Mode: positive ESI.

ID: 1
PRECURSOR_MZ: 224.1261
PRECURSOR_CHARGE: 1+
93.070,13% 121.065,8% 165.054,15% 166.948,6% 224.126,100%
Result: Best ion formula, uncertain: C10H19NNaO3+. Another ion of the same compound would help confirm this. Eluted at 137 s.

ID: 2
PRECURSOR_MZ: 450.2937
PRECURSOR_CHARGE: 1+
103.908,6% 122.923,5% 180.202,5% 194.115,20% [C9H17NNaO2+] 249.157,32% [C12H22N2NaO2+]
323.311,6% 372.261,9% [C20H35N3NaO2+ (loss of C2H6O3)] 384.260,8% 402.270,15% 450.294,100% [precursor]
Result: Best ion formula, uncertain: C22H41N3NaO5+. Eluted at 217 s.

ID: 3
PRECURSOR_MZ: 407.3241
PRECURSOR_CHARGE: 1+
61.957,5% 132.961,5% 133.065,10% [C9H9O+] 308.119,6% 375.298,10% [C21H40N2NaO2+ (loss of CH4O)]
407.324,100% [precursor]
Result: Best ion formula, uncertain: C22H44N2NaO3+. Eluted at 389 s.

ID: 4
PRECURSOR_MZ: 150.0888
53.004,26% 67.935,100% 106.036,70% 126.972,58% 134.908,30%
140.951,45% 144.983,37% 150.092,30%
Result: Best ion formula, uncertain: C7H13NNaO+. Another ion of the same compound would help confirm this. Eluted at 429 s.

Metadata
Acquired on: Q Exactive
Run type: blank
Method: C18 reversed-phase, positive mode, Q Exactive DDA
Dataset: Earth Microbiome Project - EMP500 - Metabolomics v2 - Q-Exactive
